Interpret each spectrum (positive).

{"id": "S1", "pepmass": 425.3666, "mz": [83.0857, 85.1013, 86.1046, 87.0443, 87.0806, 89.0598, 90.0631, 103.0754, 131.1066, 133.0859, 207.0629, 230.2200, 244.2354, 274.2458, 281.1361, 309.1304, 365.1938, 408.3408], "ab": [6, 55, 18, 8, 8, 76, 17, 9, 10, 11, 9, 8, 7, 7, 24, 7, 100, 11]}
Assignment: Ion formula C22H50NO6+; adduct and structure open. The selected precursor is its M+1 isotope peak. RT = 10.9 min

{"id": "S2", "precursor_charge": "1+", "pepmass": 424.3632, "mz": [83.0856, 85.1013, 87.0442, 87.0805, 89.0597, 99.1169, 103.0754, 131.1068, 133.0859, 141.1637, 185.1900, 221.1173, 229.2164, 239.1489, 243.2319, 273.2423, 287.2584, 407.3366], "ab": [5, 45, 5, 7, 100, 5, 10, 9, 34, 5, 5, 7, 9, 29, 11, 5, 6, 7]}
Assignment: [M+NH4]+ of C22H46O6; probably Laureth-5, CCCCCCCCCCCCOCCOCCOCCOCCOCCO or a near isomer. Class: Organooxygen compounds. Confidence 0.78. RT = 10.9 min.
Structure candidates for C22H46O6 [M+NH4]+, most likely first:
78% Laureth-5, CCCCCCCCCCCCOCCOCCOCCOCCOCCO
22% other
Fragment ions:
83.0856 C6H11+
85.1013 C6H13+
87.0442 C4H7O2+
87.0805 C5H11O+
99.1169 C7H15+
103.0754 C5H11O2+
131.1068 C7H15O2+
141.1637 C10H21+
185.1900 C12H25O+
229.2164 C14H29O2+ (C8H21NO4 lost)
239.1489 C10H23O6+ (C12H27N lost)
407.3366 C22H47O6+ (NH3 lost)

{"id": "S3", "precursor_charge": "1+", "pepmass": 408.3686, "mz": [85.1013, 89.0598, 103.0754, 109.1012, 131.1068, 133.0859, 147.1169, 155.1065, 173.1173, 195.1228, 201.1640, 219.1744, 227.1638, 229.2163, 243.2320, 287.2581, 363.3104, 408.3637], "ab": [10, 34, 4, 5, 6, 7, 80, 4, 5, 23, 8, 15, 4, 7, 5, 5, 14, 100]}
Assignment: Neutral losses: C2H7N to 363.3104. Fragments with one fitting formula: 173.1173 C9H17O3+, 155.1065 C9H15O2+, 147.1169 C11H15+, 133.0859 C6H13O3+, 131.1068 C7H15O2+, 109.1012 C8H13+, 89.0598 C4H9O2+, 85.1013 C6H13+. Commonly read as 89.0598 (polyethylene glycol unit), though other structures fit. RT = 10.9 min

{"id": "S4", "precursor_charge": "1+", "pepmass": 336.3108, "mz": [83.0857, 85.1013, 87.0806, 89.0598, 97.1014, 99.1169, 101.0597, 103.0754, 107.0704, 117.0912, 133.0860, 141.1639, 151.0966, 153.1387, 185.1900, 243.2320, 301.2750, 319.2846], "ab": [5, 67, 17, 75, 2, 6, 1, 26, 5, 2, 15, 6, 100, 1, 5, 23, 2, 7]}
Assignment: [M+NH4]+ of C18H38O4; a weak lead is Triethylene Glycol Monododecyl Ether, CCCCCCCCCCCCOCCOCCOCCO or something close to it. Class: Organooxygen compounds. Confidence 0.69. RT = 10.9 min.
Fragment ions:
83.0857 C6H11+
85.1013 C6H13+
87.0806 C5H11O+
99.1169 C7H15+
103.0754 C5H11O2+
107.0704 C4H11O3+
141.1639 C10H21+ (C8H21NO4 lost)
151.0966 C6H15O4+ (C12H27N lost)
243.2320 C15H31O2+ (C3H11NO2 lost)
319.2846 C18H39O4+ (NH3 lost)

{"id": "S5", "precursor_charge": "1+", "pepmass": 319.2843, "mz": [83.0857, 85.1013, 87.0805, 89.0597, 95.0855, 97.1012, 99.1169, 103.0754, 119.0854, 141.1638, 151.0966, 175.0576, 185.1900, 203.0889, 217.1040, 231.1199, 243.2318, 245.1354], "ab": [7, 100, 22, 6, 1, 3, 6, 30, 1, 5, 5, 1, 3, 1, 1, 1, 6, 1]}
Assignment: [M+H]+ of C18H38O4; a weak lead is Triethylene Glycol Monododecyl Ether, CCCCCCCCCCCCOCCOCCOCCO or something close to it. Class: Organooxygen compounds. Confidence 0.57. RT = 10.9 min.
Fragment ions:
83.0857 C6H11+
85.1013 C6H13+
87.0805 C5H11O+
99.1169 C7H15+
103.0754 C5H11O2+
141.1638 C10H21+ (C8H18O4 lost)
151.0966 C6H15O4+ (C12H24 lost)
243.2318 C15H31O2+ (C3H8O2 lost)

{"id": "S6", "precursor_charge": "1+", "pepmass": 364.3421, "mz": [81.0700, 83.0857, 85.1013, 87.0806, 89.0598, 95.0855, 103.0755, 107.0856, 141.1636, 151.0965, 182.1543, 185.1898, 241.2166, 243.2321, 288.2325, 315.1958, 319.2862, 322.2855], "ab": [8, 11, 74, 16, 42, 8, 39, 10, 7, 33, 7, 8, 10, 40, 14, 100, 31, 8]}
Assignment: Ion C20H46NO4+, likely [M+NH4]+ of C20H42O4; structure open. A better scan would help confirm this. Confidence 0.70. RT = 10.9 min.
Structure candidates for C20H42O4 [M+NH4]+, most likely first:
24% 2-[2-(2-tetradecoxyethoxy)ethoxy]ethanol, CCCCCCCCCCCCCCOCCOCCOCCO
76% other
Fragment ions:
81.0700 C6H9+
83.0857 C6H11+
85.1013 C6H13+
87.0806 C5H11O+
95.0855 C7H11+
103.0755 C5H11O2+
107.0856 C8H11+
141.1636 C10H21+
151.0965 C6H15O4+
182.1543 C11H20NO+ (C9H26O3 lost)
185.1898 C12H25O+ (C8H21NO3 lost)

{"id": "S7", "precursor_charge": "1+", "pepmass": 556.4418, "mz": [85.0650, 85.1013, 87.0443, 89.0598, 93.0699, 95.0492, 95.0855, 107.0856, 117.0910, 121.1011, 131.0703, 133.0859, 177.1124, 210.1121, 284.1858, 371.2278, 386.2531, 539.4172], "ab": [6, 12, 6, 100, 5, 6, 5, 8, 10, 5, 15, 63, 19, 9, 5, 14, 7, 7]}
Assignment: [M+NH4]+ of C28H58O9; a weak lead is Octaethylene glycol monododecyl ether, CCCCCCCCCCCCOCCOCCOCCOCCOCCOCCOCCOCCO or something close to it. Class: Organooxygen compounds. Confidence 0.54. RT = 11.0 min.
Structure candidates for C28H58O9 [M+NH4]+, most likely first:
54% Octaethylene glycol monododecyl ether, CCCCCCCCCCCCOCCOCCOCCOCCOCCOCCOCCOCCO
46% other
Fragment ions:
85.0650 C5H9O+
85.1013 C6H13+
87.0443 C4H7O2+
89.0598 C4H9O2+
93.0699 C7H9+
95.0492 C6H7O+
95.0855 C7H11+
107.0856 C8H11+
117.0910 C6H13O2+
131.0703 C6H11O3+
133.0859 C6H13O3+
177.1124 C8H17O4+
210.1121 C11H16NO3+
284.1858 C15H26NO4+
371.2278 C16H35O9+ (C12H27N lost)
539.4172 C28H59O9+ (NH3 lost)

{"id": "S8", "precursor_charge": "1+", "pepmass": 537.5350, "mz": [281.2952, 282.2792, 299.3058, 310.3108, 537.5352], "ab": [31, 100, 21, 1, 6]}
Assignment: [M+H]+ of C34H68N2O2; probably N-[2-(hexadecanoylamino)ethyl]hexadecanamide, CCCCCCCCCCCCCCCC(=O)NCCNC(=O)CCCCCCCCCCCCCCC or a near isomer. Class: Fatty Acyls. Confidence 0.73. RT = 11.0 min.
Structure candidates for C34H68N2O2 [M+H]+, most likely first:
73% N-[2-(hexadecanoylamino)ethyl]hexadecanamide, CCCCCCCCCCCCCCCC(=O)NCCNC(=O)CCCCCCCCCCCCCCC
4% 2-hexyl-N-[2-(2-hexyldecanoylamino)ethyl]decanamide, CCCCCCCCC(CCCCCC)C(=O)NCCNC(=O)C(CCCCCC)CCCCCCCC
23% other
Fragment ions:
281.2952 C18H37N2+
282.2792 C18H36NO+
299.3058 C18H39N2O+
537.5352 C34H69N2O2+ precursor

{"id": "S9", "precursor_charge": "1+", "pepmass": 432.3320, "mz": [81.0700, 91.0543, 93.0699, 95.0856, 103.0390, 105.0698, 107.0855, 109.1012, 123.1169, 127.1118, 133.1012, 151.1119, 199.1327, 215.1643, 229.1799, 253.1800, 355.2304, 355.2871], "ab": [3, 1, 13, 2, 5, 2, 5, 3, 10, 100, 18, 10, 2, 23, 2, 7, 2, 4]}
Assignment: Ion formula probably C23H46NO6+. RT = 11.0 min.
Fragment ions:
93.0699 C7H9+
103.0390 C4H7O3+
107.0855 C8H11+
123.1169 C9H15+
127.1118 C8H15O+
133.1012 C10H13+
151.1119 C10H15O+
215.1643 C12H23O3+

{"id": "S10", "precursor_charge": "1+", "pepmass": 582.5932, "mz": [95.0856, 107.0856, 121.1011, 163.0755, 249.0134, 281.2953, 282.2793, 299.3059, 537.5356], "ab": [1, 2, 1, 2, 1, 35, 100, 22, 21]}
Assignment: Ion C36H76N3O2+, likely [M+NH4]+ of C36H72N2O2; structure open. Confidence 0.76. RT = 11.0 min.
Structure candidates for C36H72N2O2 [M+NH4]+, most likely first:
62% N-[2-(hexadecanoylamino)ethyl]octadecanamide, CCCCCCCCCCCCCCCCCC(=O)NCCNC(=O)CCCCCCCCCCCCCCC
38% other
Fragment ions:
281.2953 C18H37N2+
282.2793 C18H36NO+
299.3059 C18H39N2O+
537.5356 C34H69N2O2+ (C2H7N lost)

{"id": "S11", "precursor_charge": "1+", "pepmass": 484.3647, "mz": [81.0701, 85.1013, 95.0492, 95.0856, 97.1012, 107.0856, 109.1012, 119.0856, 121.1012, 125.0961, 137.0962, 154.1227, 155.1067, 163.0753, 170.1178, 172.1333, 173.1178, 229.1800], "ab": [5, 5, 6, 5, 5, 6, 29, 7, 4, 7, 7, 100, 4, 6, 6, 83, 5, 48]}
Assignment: Ion formula C27H50NO6+; adduct and structure open. A better scan would help confirm this. Confidence 0.92. RT = 11.0 min.
Fragment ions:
81.0701 C6H9+
85.1013 C6H13+
95.0492 C6H7O+
95.0856 C7H11+
97.1012 C7H13+
107.0856 C8H11+
109.1012 C8H13+
119.0856 C9H11+
125.0961 C8H13O+
137.0962 C9H13O+
154.1227 C9H16NO+
155.1067 C9H15O2+
163.0753 C10H11O2+
170.1178 C9H16NO2+
172.1333 C9H18NO2+
173.1178 C9H17O3+
229.1800 C13H25O3+

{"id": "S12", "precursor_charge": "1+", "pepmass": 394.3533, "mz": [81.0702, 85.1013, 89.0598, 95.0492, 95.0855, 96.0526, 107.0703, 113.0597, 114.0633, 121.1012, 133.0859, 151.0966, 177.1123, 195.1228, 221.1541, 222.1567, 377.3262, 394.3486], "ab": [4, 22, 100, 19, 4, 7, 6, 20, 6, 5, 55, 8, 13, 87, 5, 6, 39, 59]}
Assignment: Neutral losses: NH3 to 377.3262. Fragments with one fitting formula: 151.0966 C6H15O4+, 133.0859 C6H13O3+, 113.0597 C6H9O2+, 107.0703 C4H11O3+, 95.0492 C6H7O+, 89.0598 C4H9O2+, 85.1013 C6H13+. Commonly read as 133.0859 (polyethylene glycol unit), 89.0598 (polyethylene glycol unit), though other structures fit. RT = 11.1 min

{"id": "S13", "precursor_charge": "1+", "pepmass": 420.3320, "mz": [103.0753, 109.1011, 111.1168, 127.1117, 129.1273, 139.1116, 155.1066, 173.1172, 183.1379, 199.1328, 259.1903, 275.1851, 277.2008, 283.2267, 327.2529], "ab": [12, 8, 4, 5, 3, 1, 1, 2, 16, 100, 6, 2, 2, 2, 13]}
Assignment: [M+NH4]+ of C22H42O6; a weak lead is Bis(2-butoxyethyl) decanedioate, CCCCOCCOC(=O)CCCCCCCCC(=O)OCCOCCCC or something close to it. Confidence 0.56. RT = 11.1 min.
Fragment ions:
103.0753 C5H11O2+
109.1011 C8H13+
127.1117 C8H15O+
183.1379 C11H19O2+
199.1328 C11H19O3+
259.1903 C14H27O4+ (C8H19NO2 lost)
327.2529 C19H35O4+ (C3H11NO2 lost)

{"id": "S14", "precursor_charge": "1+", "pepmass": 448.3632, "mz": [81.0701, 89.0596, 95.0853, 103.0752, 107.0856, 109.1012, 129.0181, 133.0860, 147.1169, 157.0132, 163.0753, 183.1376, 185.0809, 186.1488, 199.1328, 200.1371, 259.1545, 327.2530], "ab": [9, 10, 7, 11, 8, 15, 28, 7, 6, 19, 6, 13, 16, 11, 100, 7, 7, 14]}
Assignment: Ion C24H50NO6+, likely [M+NH4]+ of C24H46O6; structure open. A better scan would help confirm this. Confidence 0.90. RT = 11.1 min.
Fragment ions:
81.0701 C6H9+
95.0853 C7H11+
103.0752 C5H11O2+
107.0856 C8H11+
109.1012 C8H13+
129.0181 C5H5O4+
147.1169 C11H15+
163.0753 C10H11O2+
183.1376 C11H19O2+
185.0809 C9H13O4+
186.1488 C10H20NO2+
199.1328 C11H19O3+

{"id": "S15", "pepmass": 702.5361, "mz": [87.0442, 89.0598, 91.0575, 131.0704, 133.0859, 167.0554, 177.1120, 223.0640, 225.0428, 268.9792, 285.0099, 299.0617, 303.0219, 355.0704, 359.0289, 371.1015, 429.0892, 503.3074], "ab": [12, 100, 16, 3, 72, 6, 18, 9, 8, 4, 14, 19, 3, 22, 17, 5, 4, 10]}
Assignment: Ion formula probably C35H76NO12+. Confidence 0.67. RT = 11.1 min.
Structure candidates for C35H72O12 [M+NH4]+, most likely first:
30% CCCCCCCCCCCCCOCCOCCOCCOCCOCCOCCOCCOCCOCCOCCOCCO
70% other
Fragment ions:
87.0442 C4H7O2+
89.0598 C4H9O2+
133.0859 C6H13O3+
167.0554 C5H11O6+
177.1120 C8H17O4+
503.3074 C22H47O12+ (C13H29N lost)

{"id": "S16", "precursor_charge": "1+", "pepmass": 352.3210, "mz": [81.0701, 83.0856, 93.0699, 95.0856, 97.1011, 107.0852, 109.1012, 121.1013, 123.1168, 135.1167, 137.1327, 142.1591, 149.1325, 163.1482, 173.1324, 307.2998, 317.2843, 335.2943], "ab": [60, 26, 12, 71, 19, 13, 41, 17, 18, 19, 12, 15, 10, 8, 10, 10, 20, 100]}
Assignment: A weak lead: FA 22:3, C22H38O2, [M+NH4]+. Confidence 0.54. RT = 11.1 min.
Fragment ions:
81.0701 C6H9+
83.0856 C6H11+
93.0699 C7H9+
95.0856 C7H11+
97.1011 C7H13+
107.0852 C8H11+
109.1012 C8H13+
123.1168 C9H15+
135.1167 C10H15+
137.1327 C10H17+
149.1325 C11H17+
163.1482 C12H19+ (C10H23NO2 lost)
173.1324 C13H17+ (C9H25NO2 lost)
307.2998 C21H39O+ (CH3NO lost)
317.2843 C22H37O+ (H2O + NH3 lost)
335.2943 C22H39O2+ (NH3 lost)

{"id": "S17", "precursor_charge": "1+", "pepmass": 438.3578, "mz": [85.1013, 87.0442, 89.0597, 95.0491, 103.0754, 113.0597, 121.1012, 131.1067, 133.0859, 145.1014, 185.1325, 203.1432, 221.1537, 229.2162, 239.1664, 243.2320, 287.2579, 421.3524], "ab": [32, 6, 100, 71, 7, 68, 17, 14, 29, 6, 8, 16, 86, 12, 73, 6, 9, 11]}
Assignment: Ion formula probably C26H48NO4+. Confidence 0.66. RT = 11.1 min.
Fragment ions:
85.1013 C6H13+
87.0442 C4H7O2+
95.0491 C6H7O+
103.0754 C5H11O2+
113.0597 C6H9O2+
131.1067 C7H15O2+
145.1014 C11H13+
185.1325 C14H17+
203.1432 C14H19O+
221.1537 C14H21O2+
229.2162 C14H29O2+
239.1664 C17H21N+•
243.2320 C15H31O2+ (C11H17NO2 lost)
287.2579 C17H35O3+ (C9H13NO lost)

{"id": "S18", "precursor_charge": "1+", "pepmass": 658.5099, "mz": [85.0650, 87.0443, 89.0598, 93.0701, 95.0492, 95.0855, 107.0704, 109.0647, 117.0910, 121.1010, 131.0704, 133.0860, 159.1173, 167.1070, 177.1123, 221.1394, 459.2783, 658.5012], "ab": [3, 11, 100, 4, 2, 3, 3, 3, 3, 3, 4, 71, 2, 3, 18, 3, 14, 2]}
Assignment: Ion C33H72NO11+, likely [M+NH4]+ of C33H68O11; structure open. Class: Organooxygen compounds. Confidence 0.76. RT = 11.1 min.
Structure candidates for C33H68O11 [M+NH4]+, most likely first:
23% C13-Alcohol-10-ethoxylate, CCCCCCCCCCCCCOCCOCCOCCOCCOCCOCCOCCOCCOCCOCCO
20% CCCCCCCCCCCC(C)OCCOCCOCCOCCOCCOCCOCCOCCOCCOCCO
5% CC(C)CCCCCCCCCCOCCOCCOCCOCCOCCOCCOCCOCCOCCOCCO
52% other
Fragment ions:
87.0443 C4H7O2+
89.0598 C4H9O2+
133.0860 C6H13O3+
177.1123 C8H17O4+

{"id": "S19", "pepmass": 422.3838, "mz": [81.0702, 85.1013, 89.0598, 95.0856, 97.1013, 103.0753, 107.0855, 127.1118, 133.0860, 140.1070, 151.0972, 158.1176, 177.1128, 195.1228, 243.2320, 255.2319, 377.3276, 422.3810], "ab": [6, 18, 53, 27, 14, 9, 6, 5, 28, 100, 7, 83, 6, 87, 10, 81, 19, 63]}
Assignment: Fragments with one fitting formula: 158.1176 C8H16NO2+, 140.1070 C8H14NO+, 133.0860 C6H13O3+, 127.1118 C8H15O+, 107.0855 C8H11+, 103.0753 C5H11O2+, 97.1013 C7H13+, 95.0856 C7H11+, 89.0598 C4H9O2+, 85.1013 C6H13+, 81.0702 C6H9+. Commonly read as 133.0860 (polyethylene glycol unit), 89.0598 (polyethylene glycol unit), though other structures fit. RT = 11.1 min

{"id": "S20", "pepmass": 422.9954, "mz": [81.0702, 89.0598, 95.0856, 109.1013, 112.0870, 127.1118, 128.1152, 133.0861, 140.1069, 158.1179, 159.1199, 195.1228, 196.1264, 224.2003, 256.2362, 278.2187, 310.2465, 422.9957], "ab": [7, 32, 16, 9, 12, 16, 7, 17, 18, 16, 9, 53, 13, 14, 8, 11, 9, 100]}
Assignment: Fragments with one fitting formula: 158.1179 C8H16NO2+, 140.1069 C8H14NO+, 133.0861 C6H13O3+, 127.1118 C8H15O+, 112.0870 C5H10N3+, 109.1013 C8H13+, 95.0856 C7H11+, 89.0598 C4H9O2+, 81.0702 C6H9+. Commonly read as 133.0861 (polyethylene glycol unit), 89.0598 (polyethylene glycol unit), though other structures fit. RT = 11.1 min

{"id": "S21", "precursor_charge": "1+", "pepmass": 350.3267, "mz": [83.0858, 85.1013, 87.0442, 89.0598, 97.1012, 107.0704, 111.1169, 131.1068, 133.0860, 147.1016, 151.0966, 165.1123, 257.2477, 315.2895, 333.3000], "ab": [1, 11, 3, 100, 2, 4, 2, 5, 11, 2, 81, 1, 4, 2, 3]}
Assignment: [M+NH4]+ of C19H40O4; a weak lead is 2-[2-(2-tridecoxyethoxy)ethoxy]ethanol, CCCCCCCCCCCCCOCCOCCOCCO or something close to it. Class: Organooxygen compounds. Confidence 0.55. RT = 11.2 min.
Structure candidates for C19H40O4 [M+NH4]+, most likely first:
55% 2-[2-(2-tridecoxyethoxy)ethoxy]ethanol, CCCCCCCCCCCCCOCCOCCOCCO
7% 2-[2-[2-(11-methyldodecoxy)ethoxy]ethoxy]ethanol, CC(C)CCCCCCCCCCOCCOCCOCCO
38% other
Fragment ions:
85.1013 C6H13+
107.0704 C4H11O3+
131.1068 C7H15O2+
151.0966 C6H15O4+ (C13H29N lost)

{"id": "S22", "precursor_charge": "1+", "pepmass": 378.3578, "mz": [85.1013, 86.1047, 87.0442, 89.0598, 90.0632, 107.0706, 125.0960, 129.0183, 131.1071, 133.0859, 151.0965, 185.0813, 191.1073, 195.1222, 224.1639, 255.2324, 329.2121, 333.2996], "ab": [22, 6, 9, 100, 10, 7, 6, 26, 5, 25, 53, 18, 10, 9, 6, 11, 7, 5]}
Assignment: Ion C21H48NO4+, likely [M+NH4]+ of C21H44O4; structure open. Class: Organooxygen compounds. Confidence 0.90. RT = 11.2 min.
Structure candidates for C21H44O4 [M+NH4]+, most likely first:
46% 2-[2-(2-pentadecoxyethoxy)ethoxy]ethanol, CCCCCCCCCCCCCCCOCCOCCOCCO
54% other
Fragment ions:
85.1013 C6H13+
87.0442 C4H7O2+
107.0706 C4H11O3+
125.0960 C8H13O+
131.1071 C7H15O2+
151.0965 C6H15O4+
333.2996 C19H41O4+ (C2H7N lost)

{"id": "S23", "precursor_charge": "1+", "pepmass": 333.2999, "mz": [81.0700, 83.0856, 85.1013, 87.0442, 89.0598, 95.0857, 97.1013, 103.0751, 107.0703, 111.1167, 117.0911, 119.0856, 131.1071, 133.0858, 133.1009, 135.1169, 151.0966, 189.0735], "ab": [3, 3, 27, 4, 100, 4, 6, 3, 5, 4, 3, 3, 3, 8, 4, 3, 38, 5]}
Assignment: [M+H]+ of C19H40O4; a weak lead is 2-[2-(2-tridecoxyethoxy)ethoxy]ethanol, CCCCCCCCCCCCCOCCOCCOCCO or something close to it. Class: Organooxygen compounds. Confidence 0.51. RT = 11.2 min.
Structure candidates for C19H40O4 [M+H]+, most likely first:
18% 2-[2-(2-tridecoxyethoxy)ethoxy]ethanol, CCCCCCCCCCCCCOCCOCCOCCO
82% other
Fragment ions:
85.1013 C6H13+
95.0857 C7H11+
97.1013 C7H13+
107.0703 C4H11O3+
151.0966 C6H15O4+ (C13H26 lost)

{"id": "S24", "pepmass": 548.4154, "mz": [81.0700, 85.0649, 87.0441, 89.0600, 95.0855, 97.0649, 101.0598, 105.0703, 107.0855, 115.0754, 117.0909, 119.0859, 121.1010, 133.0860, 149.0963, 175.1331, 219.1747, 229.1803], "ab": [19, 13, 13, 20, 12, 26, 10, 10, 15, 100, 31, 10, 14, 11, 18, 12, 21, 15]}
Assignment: Ion formula probably C27H59NNaO8+. Another ion of the same compound would help confirm this. Confidence 0.88. RT = 11.2 min.
Fragment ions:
81.0700 C6H9+
85.0649 C5H9O+
87.0441 C4H7O2+
95.0855 C7H11+
97.0649 C6H9O+
101.0598 C5H9O2+
105.0703 C8H9+
107.0855 C8H11+
115.0754 C6H11O2+
117.0909 C6H13O2+
119.0859 C9H11+
149.0963 C10H13O+
175.1331 C9H19O3+
219.1747 C15H23O+
229.1803 C13H25O3+

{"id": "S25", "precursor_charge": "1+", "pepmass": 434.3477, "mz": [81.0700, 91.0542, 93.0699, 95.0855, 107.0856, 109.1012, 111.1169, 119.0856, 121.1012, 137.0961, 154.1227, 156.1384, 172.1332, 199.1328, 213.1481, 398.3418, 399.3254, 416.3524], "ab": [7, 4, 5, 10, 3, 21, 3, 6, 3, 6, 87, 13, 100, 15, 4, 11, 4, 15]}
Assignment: Ion formula probably C23H48NO6+. A better scan would help confirm this. Confidence 0.74. RT = 11.2 min.
Fragment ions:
81.0700 C6H9+
93.0699 C7H9+
95.0855 C7H11+
109.1012 C8H13+
119.0856 C9H11+
137.0961 C9H13O+
154.1227 C9H16NO+
156.1384 C9H18NO+
172.1332 C9H18NO2+
199.1328 C11H19O3+
213.1481 C12H21O3+

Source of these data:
Source given for the study: environmental samples
Mass spectrometer: Q Exactive
Study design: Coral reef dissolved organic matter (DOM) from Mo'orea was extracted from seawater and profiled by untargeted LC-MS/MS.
Material: seawater DOM (PPL extract)
Method: Q Exactive LC-MS/MS, PPL extract
Setting: coral reef, Mo'orea
Study: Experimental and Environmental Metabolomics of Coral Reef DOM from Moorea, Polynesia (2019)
